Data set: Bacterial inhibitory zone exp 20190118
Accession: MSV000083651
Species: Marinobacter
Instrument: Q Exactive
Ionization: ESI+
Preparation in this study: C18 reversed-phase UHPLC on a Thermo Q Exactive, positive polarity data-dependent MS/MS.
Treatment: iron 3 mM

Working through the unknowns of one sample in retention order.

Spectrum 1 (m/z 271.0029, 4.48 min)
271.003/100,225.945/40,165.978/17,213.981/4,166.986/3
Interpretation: Reads as inorganic or metal-containing ion. Estimated probability 0.80.

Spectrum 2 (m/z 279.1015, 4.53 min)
261.091/100 C18H13O2+ (loss of H2O),233.096/23 C17H13O+ (loss of CH2O2),215.086/22 C17H11+ (loss of CH2O2 + H2O),131.049/21 C9H7O+,243.080/19 C18H11O+ (loss of 2 H2O),180.102/10,133.029/7 C8H5O2+,100.112/7,279.101/6 C18H15O3+ precursor,98.024/6
Interpretation: Ion C18H15O3+, likely [M+H]+ of C18H14O3; structure open. Estimated probability 0.85.

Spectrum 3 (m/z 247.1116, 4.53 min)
229.101/100 C18H13+ (loss of H2O),117.070/71 C9H9+,247.111/69 C18H15O+ precursor,91.054/52 C7H7+,219.117/46 C17H15+ (loss of CO),115.054/37 C9H7+,124.087/33,131.049/33 C9H7O+,103.054/28 C8H7+,119.049/11 C8H7O+
Interpretation: Ion C18H15O+, likely [M+H]+ of C18H14O; structure open. Estimated probability 0.85.

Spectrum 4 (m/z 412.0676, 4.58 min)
241.056/100 C14H11NOS+•,306.025/52 C14H12NO3S2+,107.049/33 C7H7O+,224.053/10 C14H10NS+,242.064/9 C14H12NOS+,240.048/5 C14H10NOS+,412.068/3 C21H18NO4S2+ precursor,288.015/3,270.004/2
Interpretation: Tentative composition C21H18NO4S2+. Estimated probability 0.62.

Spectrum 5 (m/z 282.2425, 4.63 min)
100.112/100 C6H14N+,282.243/79 C17H32NO2+ precursor,201.149/21,264.110/8,83.086/7 C6H11+,137.133/7 C10H17+,81.070/6 C6H9+,95.086/5 C7H11+,147.117/4 C11H15+,229.101/3
Interpretation: Tentative composition C17H32NO2+. Estimated probability 0.85.

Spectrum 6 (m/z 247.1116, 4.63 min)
247.111/100 C18H15O+ precursor,229.101/78 C18H13+ (loss of H2O),219.117/31 C17H15+ (loss of CO),124.087/28,117.070/24 C9H9+,91.054/24 C7H7+,131.049/16 C9H7O+,205.102/15 C16H13+ (loss of C2H2O),115.054/14 C9H7+,103.054/14 C8H7+
Interpretation: Ion C18H15O+, likely [M+H]+ of C18H14O; structure open. Estimated probability 0.85.

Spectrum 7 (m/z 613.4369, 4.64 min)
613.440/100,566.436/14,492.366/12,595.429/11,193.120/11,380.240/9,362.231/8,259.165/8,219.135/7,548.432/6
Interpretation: Mass differences fit H2O to 595.429.

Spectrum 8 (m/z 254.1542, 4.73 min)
122.060/100 C7H8NO+,105.034/87 C7H5O+,254.154/85 C17H20NO+ precursor,105.070/46 C8H9+,91.054/42 C7H7+,133.101/36 C10H13+,79.054/16 C6H7+,172.076/4 C11H10NO+ (loss of C6H10),95.049/3
Interpretation: Tentatively N-(2-methyl-1-phenylpropan-2-yl)benzamide, CC(C)(Cc1ccccc1)NC(=O)c1ccccc1 (C17H19NO, [M+H]+). Class: Benzene and substituted derivatives. Estimated probability 0.61.
Chance of each structure for C17H19NO [M+H]+: N-(2-methyl-1-phenylpropan-2-yl)benzamide, CC(C)(Cc1ccccc1)NC(=O)c1ccccc1 0.61; not listed 0.39

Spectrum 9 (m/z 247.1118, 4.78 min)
247.112/100 C18H15O+ precursor,229.101/70 C18H13+ (loss of H2O),124.087/31,219.117/25 C17H15+ (loss of CO),91.054/20 C7H7+,205.101/20 C16H13+ (loss of C2H2O),117.070/17 C9H9+,131.049/13 C9H7O+,115.054/10 C9H7+,103.054/7 C8H7+
Interpretation: Ion C18H15O+, likely [M+H]+ of C18H14O; structure open. Estimated probability 0.84.

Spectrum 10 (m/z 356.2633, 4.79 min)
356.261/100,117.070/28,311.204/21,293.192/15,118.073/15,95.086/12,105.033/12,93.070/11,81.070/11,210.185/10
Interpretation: Mass differences fit C2H7N to 311.204. Low-mass fragments fit 117.070 C9H9+, 95.086 C7H11+, 93.070 C7H9+, 81.070 C6H9+. Formula candidates: C20H38NO2S+ 0.46.

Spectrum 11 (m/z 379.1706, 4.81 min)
245.096/100 C18H13O+,229.101/78 C18H13+,247.112/65 C18H15O+,117.070/54 C9H9+,131.049/42 C9H7O+,217.102/41 C17H13+,133.065/31 C9H9O+,219.117/25 C17H15+,91.054/23 C7H7+,263.106/19 C18H15O2+
Interpretation: Tentative composition C27H23O2+. Another ion of the same compound would help confirm this. Estimated probability 0.59.

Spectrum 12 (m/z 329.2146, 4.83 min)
311.204/100 C18H31O2S+ (loss of H2O),293.193/45 C18H29OS+ (loss of 2 H2O),127.058/36 C7H11S+,141.073/29 C8H13S+,81.070/29 C6H9+,95.086/26 C7H11+,329.213/26 C18H33O3S+ precursor,121.028/25 C7H5O2+,93.070/23 C7H9+,107.086/19 C8H11+
Interpretation: Tentative composition C18H33O3S+. Estimated probability 0.76.

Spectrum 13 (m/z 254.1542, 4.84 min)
254.154/100 C17H20NO+ precursor,122.060/91 C7H8NO+,133.101/16 C10H13+,91.054/12 C7H7+,79.054/4 C6H7+,105.034/4 C7H5O+
Interpretation: Tentatively N-(2-methyl-1-phenylpropan-2-yl)benzamide, CC(C)(Cc1ccccc1)NC(=O)c1ccccc1 (C17H19NO, [M+H]+). Class: Benzene and substituted derivatives. Estimated probability 0.61.
Chance of each structure for C17H19NO [M+H]+: N-(2-methyl-1-phenylpropan-2-yl)benzamide, CC(C)(Cc1ccccc1)NC(=O)c1ccccc1 0.61; not listed 0.39

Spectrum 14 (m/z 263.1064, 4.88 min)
245.096/100 C18H13O+ (loss of H2O),263.107/26 C18H15O2+ precursor,227.086/17 C18H11+ (loss of 2 H2O),217.101/15 C17H13+ (loss of CH2O2),91.054/10 C7H7+,131.049/6 C9H7O+,175.058/4,202.078/3,245.132/3,189.073/3
Interpretation: Ion C18H15O2+, likely [M+H]+ of C18H14O2; structure open. Estimated probability 0.85.

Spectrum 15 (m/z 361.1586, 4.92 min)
229.101/100 C18H13+,343.148/46 C27H19+ (loss of H2O),361.158/23 C27H21O+ precursor,245.096/16 C18H13O+,117.070/15 C9H9+,230.109/9,228.094/7,217.102/6 C17H13+,91.054/5 C7H7+,341.133/5
Interpretation: Ion C27H21O+, likely [M+H]+ of C27H20O; structure open. Estimated probability 0.80.

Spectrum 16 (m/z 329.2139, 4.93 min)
311.204/100 C18H31O2S+ (loss of H2O),147.084/47 C7H15OS+,293.193/37 C18H29OS+ (loss of 2 H2O),329.213/33 C18H33O3S+ precursor,95.086/32 C7H11+,81.070/32 C6H9+,121.101/24 C9H13+,93.070/22 C7H9+,107.086/19 C8H11+,135.117/17 C10H15+
Interpretation: Tentative composition C18H33O3S+. This scan alone may not settle the call. Estimated probability 0.75.

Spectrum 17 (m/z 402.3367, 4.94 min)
402.337/100 C26H44NO2+ precursor,157.101/62 C12H13+,137.133/26 C10H17+,143.086/25 C11H11+,90.091/25 C4H12NO+,117.070/24 C9H9+,129.070/23 C10H9+,91.054/21 C7H7+,131.086/20 C10H11+,145.101/15 C11H13+
Interpretation: Ion C26H44NO2+, likely [M+H]+ of C26H43NO2; structure open. Estimated probability 0.72.

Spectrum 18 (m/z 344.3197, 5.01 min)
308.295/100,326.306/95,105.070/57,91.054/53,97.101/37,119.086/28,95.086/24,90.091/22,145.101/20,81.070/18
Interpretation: Low-mass fragments fit 119.086 C9H11+, 105.070 C8H9+, 97.101 C7H13+, 95.086 C7H11+, 91.054 C7H7+, 90.091 C4H12NO+, 81.070 C6H9+.

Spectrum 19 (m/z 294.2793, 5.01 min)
294.279/100 C19H36NO+ precursor,95.086/80 C7H11+,90.091/62 C4H12NO+,109.101/42 C8H13+,81.070/36 C6H9+,89.060/11,123.117/10 C9H15+,212.107/9,151.097/8,149.133/7 C11H17+
Interpretation: Tentative composition C19H36NO+. Estimated probability 0.72.

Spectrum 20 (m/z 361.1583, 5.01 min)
343.148/100 C27H19+ (loss of H2O),229.101/74 C18H13+,361.158/51 C27H21O+ precursor,245.096/47 C18H13O+,217.102/26 C17H13+,230.109/25 C18H14+•,117.070/23 C9H9+,91.054/15 C7H7+,231.117/13 C18H15+,341.132/12
Interpretation: Ion C27H21O+, likely [M+H]+ of C27H20O; structure open. Estimated probability 0.80.

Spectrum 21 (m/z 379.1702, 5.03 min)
117.070/100 C9H9+,229.101/61 C18H13+,217.101/52 C17H13+,247.112/43 C18H15O+,343.148/40 C27H19+ (loss of 2 H2O),100.112/39,245.096/38 C18H13O+,91.054/33 C7H7+,131.049/24 C9H7O+,231.081/22 C17H11O+
Interpretation: Tentative composition C27H23O2+. Another ion of the same compound would help confirm this. Estimated probability 0.75.

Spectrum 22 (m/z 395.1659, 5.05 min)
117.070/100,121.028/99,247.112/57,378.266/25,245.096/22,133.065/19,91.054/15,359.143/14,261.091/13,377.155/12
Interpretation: Probably not a sample metabolite as such: calcium adduct ion, CaC15H33NO6S+. Estimated probability 0.56.

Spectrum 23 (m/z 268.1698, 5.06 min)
122.060/100 C7H8NO+,268.170/78 C18H22NO+ precursor,81.070/66 C6H9+,147.117/18 C11H15+,105.070/12 C8H9+,226.131/10,105.034/8 C7H5O+,79.054/7 C6H7+,136.076/7 C8H10NO+,156.089/5
Interpretation: Ion C18H22NO+, likely [M+H]+ of C18H21NO; structure open. Estimated probability 0.87.

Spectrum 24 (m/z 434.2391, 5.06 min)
237.221/100 C16H29O+,81.070/87 C6H9+,95.086/76 C7H11+,311.204/55 C18H31O2S+,109.101/52 C8H13+,123.117/49 C9H15+,121.101/47 C9H13+,293.194/44 C18H29OS+,135.117/43 C10H15+,297.242/39 C18H33O3+
Interpretation: Ion C21H40NO4S2+, likely [M+H]+ of C21H39NO4S2; structure open. Estimated probability 0.83.

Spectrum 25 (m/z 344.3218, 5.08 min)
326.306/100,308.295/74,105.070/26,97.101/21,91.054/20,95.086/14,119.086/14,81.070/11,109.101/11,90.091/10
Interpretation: Low-mass fragments fit 119.086 C9H11+, 109.101 C8H13+, 105.070 C8H9+, 97.101 C7H13+, 95.086 C7H11+, 91.054 C7H7+, 90.091 C4H12NO+, 81.070 C6H9+.

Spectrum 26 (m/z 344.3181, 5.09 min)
326.306/100 C20H40NO2+ (loss of H2O),308.295/69 C20H38NO+ (loss of 2 H2O),97.101/12 C7H13+,105.070/12 C8H9+,95.086/12 C7H11+,91.054/11 C7H7+,81.070/10 C6H9+,119.086/8 C9H11+,83.086/8 C6H11+,109.101/7 C8H13+
Interpretation: Ion C20H42NO3+, likely [M+H]+ of C20H41NO3; structure open. This scan alone may not settle the call. Estimated probability 0.86.

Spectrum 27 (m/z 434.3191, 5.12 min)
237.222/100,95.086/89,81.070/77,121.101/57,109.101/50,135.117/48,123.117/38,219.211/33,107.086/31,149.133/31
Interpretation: Low-mass fragments fit 149.133 C11H17+, 135.117 C10H15+, 123.117 C9H15+, 121.101 C9H13+, 109.101 C8H13+, 107.086 C8H11+, 95.086 C7H11+, 81.070 C6H9+.

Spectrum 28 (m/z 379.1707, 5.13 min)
117.070/100 C9H9+,245.096/40 C18H13O+,217.101/32 C17H13+,100.112/27,247.112/25 C18H15O+,379.171/22 C27H23O2+ precursor,343.148/22 C27H19+ (loss of 2 H2O),229.101/21 C18H13+,91.054/20 C7H7+,119.049/20 C8H7O+
Interpretation: Tentative composition C27H23O2+. Another ion of the same compound would help confirm this. Estimated probability 0.56.

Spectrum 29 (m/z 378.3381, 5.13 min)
100.112/100 C6H14N+,378.338/63 C24H44NO2+ precursor,117.070/23 C9H9+,81.070/15 C6H9+,121.101/13 C9H13+,95.086/12 C7H11+,83.086/12 C6H11+,360.327/12 C24H42NO+ (loss of H2O),91.054/9 C7H7+,93.070/9 C7H9+
Interpretation: Ion C24H44NO2+, likely [M+H]+ of C24H43NO2; structure open. Estimated probability 0.84.

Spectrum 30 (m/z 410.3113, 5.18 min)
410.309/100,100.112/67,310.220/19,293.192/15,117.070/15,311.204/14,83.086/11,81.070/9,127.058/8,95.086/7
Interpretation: Low-mass fragments fit 117.070 C9H9+, 100.112 C6H14N+, 95.086 C7H11+, 83.086 C6H11+, 81.070 C6H9+.

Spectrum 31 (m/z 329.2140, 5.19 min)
329.216/100 C18H33O3S+ precursor,311.203/31 C18H31O2S+ (loss of H2O),97.011/23 C5H5S+,81.070/19 C6H9+,283.283/17,95.086/16 C7H11+,203.147/15 C11H23OS+,93.070/14 C7H9+,91.054/12 C7H7+,283.209/11 C17H31OS+ (loss of CH2O2)
Interpretation: Tentative composition C18H33O3S+. Estimated probability 0.51.

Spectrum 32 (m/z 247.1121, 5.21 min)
247.112/100 C18H15O+ precursor,229.101/72 C18H13+ (loss of H2O),117.070/68 C9H9+,232.125/44,219.117/40 C17H15+ (loss of CO),91.054/38 C7H7+,115.054/33 C9H7+,124.087/24,131.049/17 C9H7O+,217.102/10 C17H13+ (loss of CH2O)
Interpretation: Ion C18H15O+, likely [M+H]+ of C18H14O; structure open. Estimated probability 0.85.

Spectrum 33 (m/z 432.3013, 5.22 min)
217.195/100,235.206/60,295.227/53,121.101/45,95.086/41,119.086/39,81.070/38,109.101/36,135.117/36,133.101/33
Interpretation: Low-mass fragments fit 135.117 C10H15+, 133.101 C10H13+, 121.101 C9H13+, 119.086 C9H11+, 109.101 C8H13+, 95.086 C7H11+, 81.070 C6H9+.

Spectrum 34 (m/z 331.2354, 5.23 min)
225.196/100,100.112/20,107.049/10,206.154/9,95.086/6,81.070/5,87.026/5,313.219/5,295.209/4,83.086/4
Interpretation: Low-mass fragments fit 100.112 C6H14N+, 95.086 C7H11+, 81.070 C6H9+.
